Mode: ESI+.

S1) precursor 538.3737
538.3734	100	C30H52NO7+ (precursor)
520.3613	24
236.1487	22	C10H22NO5+
303.2315	10	C20H31O2+
184.0733	7	C9H12O4+•
144.1017	4	C7H14NO2+
100.1124	4	C6H14N+
104.1073	3	C5H14NO+
275.2368	3	C19H31O+
151.1112	2	C10H15O+
119.0849	2	C9H11+
259.0307	2
177.1278	2	C12H17O+
Best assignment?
Best ion formula, uncertain: C30H52NO7+. (p = 0.66). RT = 8.7 min

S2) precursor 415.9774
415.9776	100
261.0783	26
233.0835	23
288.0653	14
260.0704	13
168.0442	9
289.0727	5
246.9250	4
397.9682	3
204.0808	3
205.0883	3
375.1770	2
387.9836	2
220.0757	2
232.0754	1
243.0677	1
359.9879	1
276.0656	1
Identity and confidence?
Ranked ion formulas (unconfirmed): C18H11BrNO6+ (73% of fragment height). Losses from the precursor: H2O to 397.9682. RT = 8.8 min

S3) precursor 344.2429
267.1590	100	C15H23O4+ loss of C3H11NO
137.0598	38	C8H9O2+
249.1484	37	C15H21O3+ loss of C3H13NO2
107.0859	6	C8H11+
111.0442	5	C6H7O2+
203.1428	5
213.1277	5	C15H17O+
231.1379	5	C15H19O2+
221.1540	5
185.1333	4	C14H17+
263.1234	3
326.2966	3
125.0595	3
140.1180	3
179.1076	3
264.9969	2
81.0707	2
What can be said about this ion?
Ion C18H34NO5+, likely [M+NH4]+ of C18H30O5; structure open. (p = 0.85). RT = 8.7 min

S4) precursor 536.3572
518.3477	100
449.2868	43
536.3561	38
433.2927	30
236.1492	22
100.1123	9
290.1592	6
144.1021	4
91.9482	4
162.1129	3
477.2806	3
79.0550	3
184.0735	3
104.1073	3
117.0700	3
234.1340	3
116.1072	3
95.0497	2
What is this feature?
Losses from the precursor: H2O to 518.3477. Fragments with one fitting formula: 100.1123 C6H14N+. RT = 8.8 min

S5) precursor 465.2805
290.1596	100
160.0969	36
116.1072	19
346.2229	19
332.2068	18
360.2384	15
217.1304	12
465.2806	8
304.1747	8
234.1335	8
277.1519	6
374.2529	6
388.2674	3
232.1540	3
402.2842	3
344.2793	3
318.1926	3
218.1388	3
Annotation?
Ranked ion formulas (unconfirmed): C21H41N2O9+ (90% of fragment height). Fragments with one fitting formula: 160.0969 C7H14NO3+, 116.1072 C6H14NO+. RT = 8.0 min

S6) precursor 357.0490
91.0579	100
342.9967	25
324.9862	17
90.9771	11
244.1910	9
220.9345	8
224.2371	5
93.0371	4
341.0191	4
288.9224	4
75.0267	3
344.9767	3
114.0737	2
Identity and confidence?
Ranked ion formulas (unconfirmed): C15H18ClN2O2S2+ (37% of fragment height). RT = 8.0 min

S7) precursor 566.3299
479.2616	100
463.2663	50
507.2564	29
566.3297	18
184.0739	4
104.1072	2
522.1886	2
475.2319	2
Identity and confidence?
Ranked ion formulas (unconfirmed): C28H49NNaO9+ (87% of fragment height). Losses from the precursor: C3H9N to 507.2564. RT = 8.0 min

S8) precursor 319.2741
115.0868	100	C5H11N2O+
319.2742	99	C20H35N2O+ (precursor)
149.1326	58	C11H17+
205.1953	16	C15H25+
123.1170	11	C9H15+
109.1015	9	C8H13+
95.0860	8	C7H11+
135.1169	8	C10H15+
81.0705	6	C6H9+
93.0701	4
107.0860	4
121.1011	3
222.2202	2
91.0550	2
157.1008	2
131.0857	2
Annotation?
Ion C20H35N2O+, likely [M+H]+ of C20H34N2O; structure open. (p = 0.71). RT = 8.3 min.
Chance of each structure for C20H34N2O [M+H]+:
CC(C)=CCCC(C)=CCCC(C)=CCNC(=O)C1CCCN1 (in silico), p=0.12
C=C1CCCC2(C)CCC(C(C)C)C(NC(=O)C3CCCN3)C12 (in silico), p=0.04
other, p=0.84

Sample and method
Source given for the study: environmental samples
MS platform: Q Exactive
Preparation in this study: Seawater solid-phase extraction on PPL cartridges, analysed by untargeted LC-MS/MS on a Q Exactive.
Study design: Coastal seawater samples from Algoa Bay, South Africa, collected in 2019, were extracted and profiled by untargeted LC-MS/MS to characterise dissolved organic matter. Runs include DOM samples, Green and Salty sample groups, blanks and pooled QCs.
Material: coastal sea water DOM
Extract: PPL solid-phase extraction
Data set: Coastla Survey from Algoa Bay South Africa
